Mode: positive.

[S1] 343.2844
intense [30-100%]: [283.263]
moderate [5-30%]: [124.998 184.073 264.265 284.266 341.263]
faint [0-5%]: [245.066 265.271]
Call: Tentative composition C20H39O4+. Estimated probability 0.65. Retention 438 s.
Peaks: 283.263 = C18H35O2+
Ranked candidates for C20H38O4 [M+H]+: 2-acetyloxyethyl hexadecanoate, CCCCCCCCCCCCCCCC(=O)OCCOC(C)=O (in silico), p=0.18; none of these, p=0.82

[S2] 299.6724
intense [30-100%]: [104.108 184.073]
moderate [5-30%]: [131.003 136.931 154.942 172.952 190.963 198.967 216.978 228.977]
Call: Unknown. Retention 423 s.

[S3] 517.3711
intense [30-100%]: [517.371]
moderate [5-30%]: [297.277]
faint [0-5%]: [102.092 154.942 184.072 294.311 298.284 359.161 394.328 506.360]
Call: Tentative composition C26H54NaO8+. This ion alone may not settle the call. Estimated probability 0.72. Retention 430 s.
Peaks: 517.371 = precursor; 297.277 = C19H37O2+

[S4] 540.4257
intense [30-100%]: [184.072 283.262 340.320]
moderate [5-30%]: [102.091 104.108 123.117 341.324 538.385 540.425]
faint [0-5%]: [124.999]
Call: Small ions: 123.117 C9H15+, 104.108 C5H14NO+. Retention 440 s.

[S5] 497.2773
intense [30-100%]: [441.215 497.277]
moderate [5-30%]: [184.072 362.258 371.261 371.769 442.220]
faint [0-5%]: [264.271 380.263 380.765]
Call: Tentatively Cc1c(C)c(S(=O)(=O)NC(N)=NCCCC(N)C(=O)OC(C)(C)C)c(C)c2c1OC(C)(C)CC2 (C24H40N4O5S, [M+H]+). A better scan would help confirm this. Estimated probability 0.52. Retention 466 s.
Peaks: 497.277 = precursor; 441.215 = C20H33N4O5S+; 380.263 = C22H38NO2S+; 371.261 = C21H39O3S+
Ranked candidates for C24H40N4O5S [M+H]+: Cc1c(C)c(S(=O)(=O)NC(N)=NCCCC(N)C(=O)OC(C)(C)C)c(C)c2c1OC(C)(C)CC2, p=0.52; none of these, p=0.48

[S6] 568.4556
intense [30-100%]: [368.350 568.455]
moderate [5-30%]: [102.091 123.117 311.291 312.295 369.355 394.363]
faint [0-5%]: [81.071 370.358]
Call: C33H62NO6+; most likely C33H61NO6 as [M+H]+. No structure assigned. Estimated probability 0.85. Retention 478 s.
Peaks: 568.455 = precursor; 368.350 = C23H46NO2+; 123.117 = C9H15+; 102.091 = C5H12NO+
Ranked candidates for C33H61NO6 [M+H]+: CCCCCCCCCCCCCCCCCC(=O)OCCN1C(C)(C)CC(OC(=O)CCC(=O)O)CC1(C)C (in silico), p=0.21; none of these, p=0.79

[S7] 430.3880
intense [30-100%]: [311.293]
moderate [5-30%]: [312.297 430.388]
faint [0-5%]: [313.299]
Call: [M]+ of C25H52NO4; a weak lead is bis(2-hydroxyethyl)-methyl-(2-octadecanoyloxyethyl)azanium, CCCCCCCCCCCCCCCCCC(=O)OCC[N+](C)(CCO)CCO or something close to it. Estimated probability 0.62. Retention 442 s.
Peaks: 430.388 = precursor; 311.293 = C20H39O2+
Ranked candidates: bis(2-hydroxyethyl)-methyl-(2-octadecanoyloxyethyl)azanium, CCCCCCCCCCCCCCCCCC(=O)OCC[N+](C)(CCO)CCO as [M]+, p=0.62; 2-(2-prop-2-enoxyethoxy)ethyl octadecanoate, C=CCOCCOCCOC(=O)CCCCCCCCCCCCCCCCC as [M+NH4]+, p=0.04; 2-[2-[2-(methylamino)ethoxy]ethoxy]ethyl octadecanoate, CCCCCCCCCCCCCCCCCC(=O)OCCOCCOCCNC as [M+H]+, p=0.03; none of these, p=0.31

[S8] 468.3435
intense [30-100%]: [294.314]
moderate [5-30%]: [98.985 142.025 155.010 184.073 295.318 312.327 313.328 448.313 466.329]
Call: Probably LPE O-18:0, C23H50NO6P, as [M+H]+. Estimated probability 0.87. Retention 428 s.
Peaks: 312.327 = C20H42NO+; 294.314 = C20H40N+; 155.010 = C3H8O5P+; 98.985 = H4O4P+

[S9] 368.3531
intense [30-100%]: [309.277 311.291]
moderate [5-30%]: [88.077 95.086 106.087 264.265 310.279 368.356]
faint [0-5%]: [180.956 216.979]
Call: C23H46NO2+; most likely C23H46NO2 as [M]+. No structure assigned. Estimated probability 0.79. Retention 441 s.
Peaks: 368.356 = precursor; 309.277 = C20H37O2+; 106.087 = C4H12NO2+; 95.086 = C7H11+; 88.077 = C4H10NO+

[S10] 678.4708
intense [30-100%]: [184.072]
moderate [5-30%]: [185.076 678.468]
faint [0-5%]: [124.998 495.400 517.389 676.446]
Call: C35H69NO9P+; most likely C35H68NO9P as [M+H]+. No structure assigned. Likely class: Glycerophospholipids. Estimated probability 0.79. Retention 484 s.

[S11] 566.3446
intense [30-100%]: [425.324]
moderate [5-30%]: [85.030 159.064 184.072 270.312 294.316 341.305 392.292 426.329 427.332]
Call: Composition C27H53NO9P+; not identified further. Likely class: Glycerophospholipids. A better scan would help confirm this. Estimated probability 0.96. Retention 437 s.
Peaks: 425.324 = C25H45O5+; 392.292 = C20H43NO4P+; 341.305 = C21H41O3+; 294.316 = C20H40N+; 159.064 = C7H11O4+

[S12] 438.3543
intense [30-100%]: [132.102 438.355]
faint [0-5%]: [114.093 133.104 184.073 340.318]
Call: C24H49NNaO4+; most likely C24H49NO4 as [M+Na]+. No structure assigned. Estimated probability 0.80. Retention 440 s.
Peaks: 438.355 = precursor; 132.102 = C6H14NO2+
Ranked candidates for C24H49NO4 [M+Na]+: CCCCCCCCCCCCCCCCCC(=O)OCCN(CCO)CCO, p=0.46; none of these, p=0.54

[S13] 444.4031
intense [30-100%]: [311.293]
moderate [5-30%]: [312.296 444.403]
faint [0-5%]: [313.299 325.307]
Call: Tentative composition C26H54NO4+. Estimated probability 0.68. Retention 471 s.
Peaks: 444.403 = precursor; 325.307 = C21H41O2+; 311.293 = C20H39O2+
Ranked candidates for C26H54NO4 [M]+: CCCCCCCCCCCCCCCCCC(=O)OCC[N+](C)(C)CCOCCO (in silico), p=0.11; none of these, p=0.89

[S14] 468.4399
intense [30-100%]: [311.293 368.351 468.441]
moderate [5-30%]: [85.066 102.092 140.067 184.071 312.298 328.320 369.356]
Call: [M+H]+ of C29H57NO3; a weak lead is CCCCCCCCCCCCCCCCCC(=O)OCCN1C(C)(C)CC(O)CC1(C)C or something close to it. Likely class: Fatty Acyls. Estimated probability 0.62. Retention 471 s.
Peaks: 468.441 = precursor; 368.351 = C23H46NO2+; 328.320 = C20H42NO2+; 311.293 = C20H39O2+; 102.092 = C5H12NO+; 85.066 = C5H9O+
Ranked candidates for C29H57NO3 [M+H]+: CCCCCCCCCCCCCCCCCC(=O)OCCN1C(C)(C)CC(O)CC1(C)C, p=0.62; none of these, p=0.38

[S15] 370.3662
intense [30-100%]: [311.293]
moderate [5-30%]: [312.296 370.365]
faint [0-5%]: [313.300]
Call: Likely Choline stearate, CCCCCCCCCCCCCCCCCC(=O)OCC[N+](C)(C)C or a close isomer (C23H48NO2, [M]+). Likely class: Organonitrogen compounds. Estimated probability 0.80. Retention 483 s.
Peaks: 370.365 = precursor; 311.293 = C20H39O2+
Ranked candidates for C23H48NO2 [M]+: Choline stearate, CCCCCCCCCCCCCCCCCC(=O)OCC[N+](C)(C)C, p=0.80; none of these, p=0.20

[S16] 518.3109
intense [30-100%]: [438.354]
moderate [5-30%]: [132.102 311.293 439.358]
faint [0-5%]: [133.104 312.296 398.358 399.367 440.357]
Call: C24H49NNaO7S+; most likely C24H49NO7S as [M+Na]+. No structure assigned. Estimated probability 0.89. Retention 453 s.
Peaks: 438.354 = C24H49NNaO4+; 311.293 = C20H39O2+; 132.102 = C6H14NO2+
Ranked candidates for C24H49NO7S [M+Na]+: CCCCCCCCCCCCCCCCCC(=O)OCCN(CCO)CCOS(=O)(=O)O (in silico), p=0.21; none of these, p=0.79

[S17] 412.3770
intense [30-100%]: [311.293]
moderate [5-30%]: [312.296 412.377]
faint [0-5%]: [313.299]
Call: Tentative composition C25H50NO3+. Estimated probability 0.74. Retention 466 s.
Peaks: 412.377 = precursor; 311.293 = C20H39O2+
Ranked candidates for C25H50NO3 [M]+: 2-(4-methylmorpholin-4-ium-4-yl)ethyl octadecanoate, CCCCCCCCCCCCCCCCCC(=O)OCC[N+]1(C)CCOCC1, p=0.24; none of these, p=0.76

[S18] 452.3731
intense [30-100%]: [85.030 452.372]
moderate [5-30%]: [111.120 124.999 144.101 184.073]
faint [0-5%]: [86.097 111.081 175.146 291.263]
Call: Composition C27H50NO4+; not identified further. A better scan would help confirm this. Retention 428 s.

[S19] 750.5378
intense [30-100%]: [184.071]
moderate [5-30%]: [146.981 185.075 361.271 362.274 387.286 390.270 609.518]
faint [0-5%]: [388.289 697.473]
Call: Composition C43H77NO7P+; not identified further. Retention 529 s.

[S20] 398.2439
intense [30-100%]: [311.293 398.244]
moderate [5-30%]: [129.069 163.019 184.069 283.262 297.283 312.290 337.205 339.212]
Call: Tentative composition C26H33NNaO+. This ion alone may not settle the call. Much of the strong signal is not assigned to this ion. Retention 463 s.

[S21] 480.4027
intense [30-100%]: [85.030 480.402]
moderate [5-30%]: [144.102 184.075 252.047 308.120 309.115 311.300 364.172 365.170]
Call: Tentative composition C29H54NO4+. A better scan would help confirm this. Retention 465 s.

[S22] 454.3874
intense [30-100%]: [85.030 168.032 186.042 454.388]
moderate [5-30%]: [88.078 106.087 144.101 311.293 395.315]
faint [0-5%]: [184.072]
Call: Composition C27H52NO4+; not identified further. Much of the strong signal is not assigned to this ion. Retention 454 s.

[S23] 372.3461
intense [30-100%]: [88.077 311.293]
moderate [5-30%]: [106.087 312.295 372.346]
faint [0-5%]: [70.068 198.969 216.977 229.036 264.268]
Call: C22H46NO3+; most likely C22H45NO3 as [M+H]+. No structure assigned. Likely class: Fatty Acyls. A better scan would help confirm this. Estimated probability 0.91. Retention 440 s.
Peaks: 372.346 = precursor; 311.293 = C20H39O2+; 106.087 = C4H12NO2+
Ranked candidates for C22H45NO3 [M+H]+: N,N-bis(2-hydroxyethyl)octadecanamide, CCCCCCCCCCCCCCCCCC(=O)N(CCO)CCO, p=0.25; 2-(2-hydroxyethylamino)ethyl octadecanoate, CCCCCCCCCCCCCCCCCC(=O)OCCNCCO, p=0.22; none of these, p=0.53

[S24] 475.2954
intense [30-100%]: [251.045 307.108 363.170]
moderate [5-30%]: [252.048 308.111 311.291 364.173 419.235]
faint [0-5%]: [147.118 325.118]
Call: C28H44O4P+; most likely C28H43O4P as [M+H]+. No structure assigned. Likely class: Organic phosphoric acids and derivatives. Estimated probability 0.90. Retention 464 s.
Peaks: 419.235 = C24H36O4P+; 363.170 = C20H28O4P+; 307.108 = C16H20O4P+; 251.045 = C12H12O4P+
Ranked candidates for C28H43O4P [M+H]+: bis(2,4-ditert-butylphenyl) hydrogen phosphate, CC(C)(C)c1ccc(OP(=O)(O)Oc2ccc(C(C)(C)C)cc2C(C)(C)C)c(C(C)(C)C)c1, p=0.30; bis(2,6-ditert-butylphenyl) hydrogen phosphate, CC(C)(C)c1cccc(C(C)(C)C)c1OP(=O)(O)Oc1c(C(C)(C)C)cccc1C(C)(C)C, p=0.07; CC(C)(C)CC(C)(C)c1ccc(OP(=O)(O)Oc2ccc(C(C)(C)CC(C)(C)C)cc2)cc1, p=0.04; bis(3,5-ditert-butylphenyl) hydrogen phosphate, CC(C)(C)c1cc(OP(=O)(O)Oc2cc(C(C)(C)C)cc(C(C)(C)C)c2)cc(C(C)(C)C)c1, p=0.03; none of these, p=0.56

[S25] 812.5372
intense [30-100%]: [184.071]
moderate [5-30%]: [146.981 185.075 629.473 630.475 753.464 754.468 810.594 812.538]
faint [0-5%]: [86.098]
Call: Tentative composition C42H80NNaO10P+. Likely class: Glycerophospholipids. Estimated probability 0.62. Retention 508 s.
Peaks: 812.538 = precursor; 753.464 = C39H71NaO10P+; 146.981 = C2H5NaO4P+; 86.098 = C5H12N+

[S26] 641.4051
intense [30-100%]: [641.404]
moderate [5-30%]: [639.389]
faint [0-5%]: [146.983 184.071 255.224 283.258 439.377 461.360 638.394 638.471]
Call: Tentative composition C36H58NaO8+. A better scan would help confirm this. Retention 506 s.

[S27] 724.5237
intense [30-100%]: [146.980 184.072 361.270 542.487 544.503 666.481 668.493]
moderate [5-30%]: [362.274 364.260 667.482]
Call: Composition C41H75NO7P+; not identified further. Retention 515 s.

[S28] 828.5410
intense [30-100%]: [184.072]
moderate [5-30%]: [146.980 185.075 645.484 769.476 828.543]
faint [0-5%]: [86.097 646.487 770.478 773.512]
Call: Tentative composition C44H79NO11P+. A better scan would help confirm this. Estimated probability 0.59. Retention 497 s.
Ranked candidates for C44H78NO11P [M+H]+: CCCCCC=CCC1C(=CC2OC2CCCC(=O)OC(COC(=O)CCCCCCCCCCCCCCC)COP(=O)([O-])OCC[N+](C)(C)C)C(=O)CC1O, p=0.25; CCCCCCCCCCCCCCCC(=O)OCC(COP(=O)([O-])OCC[N+](C)(C)C)OC(=O)CCCC=CCC1OC1C=C1C(=O)CC(O)C1CCCCC, p=0.04; none of these, p=0.71

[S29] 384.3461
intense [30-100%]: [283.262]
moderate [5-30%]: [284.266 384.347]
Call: Tentative composition C23H46NO3+. Estimated probability 0.85. Retention 427 s.
Peaks: 384.347 = precursor; 283.262 = C18H35O2+

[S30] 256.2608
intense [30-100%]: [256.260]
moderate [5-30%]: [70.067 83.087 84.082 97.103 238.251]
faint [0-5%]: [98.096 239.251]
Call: Mass differences fit H2O to 238.251. Retention 520 s.

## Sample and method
Sample origin: Mus musculus
Mass spectrometer: impact
Preparation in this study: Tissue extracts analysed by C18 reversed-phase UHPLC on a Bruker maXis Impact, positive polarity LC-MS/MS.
Method: C18 RP-UHPLC positive maXis Impact
Treatment: GBS colonization
Material: uterus
Keywords: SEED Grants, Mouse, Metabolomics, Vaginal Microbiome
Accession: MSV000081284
